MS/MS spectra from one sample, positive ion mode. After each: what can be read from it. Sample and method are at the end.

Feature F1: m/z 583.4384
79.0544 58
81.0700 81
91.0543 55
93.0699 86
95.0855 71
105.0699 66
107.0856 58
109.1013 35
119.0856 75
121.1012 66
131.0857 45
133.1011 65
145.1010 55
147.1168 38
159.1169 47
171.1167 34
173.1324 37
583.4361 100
Small ions: 173.1324 C13H17+, 171.1167 C13H15+, 159.1169 C12H15+, 147.1168 C11H15+, 145.1010 C11H13+, 131.0857 C10H11+, 119.0856 C9H11+, 109.1013 C8H13+, 107.0856 C8H11+, 105.0699 C8H9+, 95.0855 C7H11+, 93.0699 C7H9+, 91.0543 C7H7+, 81.0700 C6H9+, 79.0544 C6H7+. Often a marker: 91.0543 (benzyl or tropylium); isomers are possible. No confident formula. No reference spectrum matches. It comes off at 9.1 min.

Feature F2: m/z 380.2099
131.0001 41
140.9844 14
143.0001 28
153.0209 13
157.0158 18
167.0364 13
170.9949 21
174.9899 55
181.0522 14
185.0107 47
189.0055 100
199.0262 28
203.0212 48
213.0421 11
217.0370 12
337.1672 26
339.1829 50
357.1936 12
Reads as metal adduct ion. Estimated probability 0.87. It comes off at 9.9 min.

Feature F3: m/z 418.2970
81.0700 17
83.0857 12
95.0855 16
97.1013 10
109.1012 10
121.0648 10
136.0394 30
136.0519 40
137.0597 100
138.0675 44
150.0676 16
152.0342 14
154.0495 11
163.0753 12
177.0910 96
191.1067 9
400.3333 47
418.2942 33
Small ions: 154.0495 C7H8NO3+, 121.0648 C8H9O+, 109.1012 C8H13+, 97.1013 C7H13+, 95.0855 C7H11+, 83.0857 C6H11+, 81.0700 C6H9+. No confident formula. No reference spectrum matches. It comes off at 9.9 min.

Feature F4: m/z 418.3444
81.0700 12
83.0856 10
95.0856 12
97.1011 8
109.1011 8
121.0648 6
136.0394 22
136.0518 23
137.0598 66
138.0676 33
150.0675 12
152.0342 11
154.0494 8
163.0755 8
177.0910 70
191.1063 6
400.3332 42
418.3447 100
Precursor loses H2O to 400.3332. Small ions: 137.0598 C8H9O2+, 121.0648 C8H9O+, 109.1011 C8H13+, 97.1011 C7H13+, 95.0856 C7H11+, 83.0856 C6H11+, 81.0700 C6H9+. Formula candidates: C23H49NO3P+ 0.14. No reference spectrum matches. It comes off at 9.9 min.

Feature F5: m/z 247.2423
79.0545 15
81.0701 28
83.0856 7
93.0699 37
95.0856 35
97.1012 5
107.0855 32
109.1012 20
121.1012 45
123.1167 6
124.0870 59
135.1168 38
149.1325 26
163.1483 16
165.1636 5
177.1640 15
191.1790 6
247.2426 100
The ion is C18H31+. May be an in-source fragment. Estimated probability 1.00. It comes off at 10.2 min.
Annotated peaks: 247.2426 = precursor | 191.1790 = C14H23+ (C4H8 lost) | 177.1640 = C13H21+ (C5H10 lost) | 165.1636 = C12H21+ (C6H10 lost) | 163.1483 = C12H19+ (C6H12 lost) | 149.1325 = C11H17+ (C7H14 lost) | 109.1012 = C8H13+ | 107.0855 = C8H11+ | 97.1012 = C7H13+ | 95.0856 = C7H11+ | 93.0699 = C7H9+ | 83.0856 = C6H11+ | 81.0701 = C6H9+ | 79.0545 = C6H7+

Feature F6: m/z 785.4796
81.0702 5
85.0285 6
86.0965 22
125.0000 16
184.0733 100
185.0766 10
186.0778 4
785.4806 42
Small ions: 86.0965 C5H12N+, 85.0285 C4H5O2+. No confident formula. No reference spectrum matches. It comes off at 10.2 min.

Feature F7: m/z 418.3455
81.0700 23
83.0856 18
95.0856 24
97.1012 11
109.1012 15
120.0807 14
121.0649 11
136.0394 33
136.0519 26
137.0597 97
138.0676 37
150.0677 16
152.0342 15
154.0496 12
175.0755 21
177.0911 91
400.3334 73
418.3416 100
Formula candidates: C23H49NO3P+ 0.59. If right, neutral C23H48NO3P, [M+H]+. If C23H49NO3P+: fragments: 120.0807 C8H10N+, 109.1012 C8H13+, 97.1012 C7H13+, 95.0856 C7H11+, 83.0856 C6H11+, 81.0700 C6H9+. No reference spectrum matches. It comes off at 10.0 min.

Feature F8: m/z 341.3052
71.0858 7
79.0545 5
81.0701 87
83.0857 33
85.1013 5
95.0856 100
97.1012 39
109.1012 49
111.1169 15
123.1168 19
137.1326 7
Likely the lipid MG 18:0 (C21H42O4, [M+H-H2O]+). Estimated probability 0.88. It comes off at 9.1 min.
Annotated peaks: 137.1326 = C10H17+ | 111.1169 = C8H15+ | 109.1012 = C8H13+ | 97.1012 = C7H13+ | 95.0856 = C7H11+ | 85.1013 = C6H13+ | 83.0857 = C6H11+ | 81.0701 = C6H9+ | 79.0545 = C6H7+ | 71.0858 = C5H11+

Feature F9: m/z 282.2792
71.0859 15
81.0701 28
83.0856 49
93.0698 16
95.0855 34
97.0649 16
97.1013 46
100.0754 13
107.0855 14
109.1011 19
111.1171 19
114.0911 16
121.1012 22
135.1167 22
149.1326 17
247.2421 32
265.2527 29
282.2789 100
Tentatively the lipid FA 18:1 amide (C18H35NO, [M+H]+). Estimated probability 0.52. It comes off at 9.9 min.
Annotated peaks: 282.2789 = precursor | 265.2527 = C18H33O+ (NH3 lost) | 247.2421 = C18H31+ (H2O + NH3 lost) | 149.1326 = C11H17+ | 114.0911 = C6H12NO+ | 111.1171 = C8H15+ | 109.1011 = C8H13+ | 107.0855 = C8H11+ | 100.0754 = C5H10NO+ | 97.1013 = C7H13+ | 97.0649 = C6H9O+ | 95.0855 = C7H11+ | 93.0698 = C7H9+ | 83.0856 = C6H11+ | 81.0701 = C6H9+ | 71.0859 = C5H11+

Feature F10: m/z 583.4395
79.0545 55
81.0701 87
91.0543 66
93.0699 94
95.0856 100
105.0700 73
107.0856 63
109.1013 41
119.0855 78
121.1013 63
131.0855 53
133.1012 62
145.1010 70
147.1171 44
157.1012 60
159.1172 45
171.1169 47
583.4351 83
Small ions: 171.1169 C13H15+, 159.1172 C12H15+, 157.1012 C12H13+, 147.1171 C11H15+, 145.1010 C11H13+, 131.0855 C10H11+, 119.0855 C9H11+, 109.1013 C8H13+, 107.0856 C8H11+, 105.0700 C8H9+, 95.0856 C7H11+, 93.0699 C7H9+, 91.0543 C7H7+, 81.0701 C6H9+, 79.0545 C6H7+. Often a marker: 91.0543 (benzyl or tropylium); isomers are possible. Formula candidates: C34H63O5S+ 0.39. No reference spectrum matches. It comes off at 9.1 min.

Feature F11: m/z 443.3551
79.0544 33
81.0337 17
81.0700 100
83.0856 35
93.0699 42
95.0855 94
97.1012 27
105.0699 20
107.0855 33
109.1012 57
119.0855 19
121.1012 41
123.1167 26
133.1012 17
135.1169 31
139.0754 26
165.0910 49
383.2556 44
C25H48NO5+; most likely C25H44O5 as [M+NH4]+. No structure assigned. What was isolated is the M+1 isotope of that ion. Estimated probability 0.70. It comes off at 9.9 min.

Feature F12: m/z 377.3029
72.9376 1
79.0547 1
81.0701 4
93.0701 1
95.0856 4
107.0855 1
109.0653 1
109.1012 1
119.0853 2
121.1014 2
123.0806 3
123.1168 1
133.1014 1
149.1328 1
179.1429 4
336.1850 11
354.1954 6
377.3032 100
Small ions: 149.1328 C11H17+, 123.0806 C8H11O+, 119.0853 C9H11+, 109.1012 C8H13+, 109.0653 C7H9O+, 107.0855 C8H11+, 95.0856 C7H11+, 93.0701 C7H9+, 81.0701 C6H9+, 79.0547 C6H7+. No confident formula. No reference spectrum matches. It comes off at 10.0 min.

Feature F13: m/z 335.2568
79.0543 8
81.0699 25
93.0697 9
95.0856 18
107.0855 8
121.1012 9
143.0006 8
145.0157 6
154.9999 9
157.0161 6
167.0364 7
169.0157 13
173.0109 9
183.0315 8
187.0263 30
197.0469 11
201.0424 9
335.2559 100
Tentative composition C19H36NaO3+. This ion alone may not settle the call. It comes off at 9.6 min.

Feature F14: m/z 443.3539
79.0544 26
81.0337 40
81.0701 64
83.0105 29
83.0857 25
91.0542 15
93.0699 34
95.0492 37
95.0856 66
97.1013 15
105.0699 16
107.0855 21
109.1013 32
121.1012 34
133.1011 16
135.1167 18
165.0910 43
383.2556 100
Tentative composition C29H47O3+. This scan alone may not settle the call. Estimated probability 0.79. It comes off at 9.9 min.
Annotated peaks: 165.0910 = C10H13O2+ | 109.1013 = C8H13+ | 107.0855 = C8H11+ | 105.0699 = C8H9+ | 97.1013 = C7H13+ | 95.0856 = C7H11+ | 95.0492 = C6H7O+ | 93.0699 = C7H9+ | 91.0542 = C7H7+ | 83.0857 = C6H11+ | 81.0701 = C6H9+ | 81.0337 = C5H5O+ | 79.0544 = C6H7+

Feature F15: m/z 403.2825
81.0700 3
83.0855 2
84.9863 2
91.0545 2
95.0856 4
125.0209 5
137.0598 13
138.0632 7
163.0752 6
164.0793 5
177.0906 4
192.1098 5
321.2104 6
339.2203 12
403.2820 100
Tentative composition C23H40NaO4+. This ion alone may not settle the call. Estimated probability 0.81. It comes off at 9.9 min.
Annotated peaks: 403.2820 = precursor | 177.0906 = C11H13O2+ | 163.0752 = C10H11O2+ | 137.0598 = C8H9O2+ | 125.0209 = C4H6NaO3+ | 95.0856 = C7H11+ | 91.0545 = C7H7+ | 83.0855 = C6H11+ | 81.0700 = C6H9+

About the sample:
Organisms in the study include: Homo sapiens, Solanum lycopersicum
MS platform: Q Exactive
Run details: method: C18-RTshift chromatography, positive mode, Q Exactive; group: mixture percent fecal 1_fecal 2_tomato_serum: 40_20_20_20; extract: 70/30 methanol/water, SPE; material: mixture of extracts
Title: Gradient benchmark dataset for ordination methods (q-Orbitrap data only)
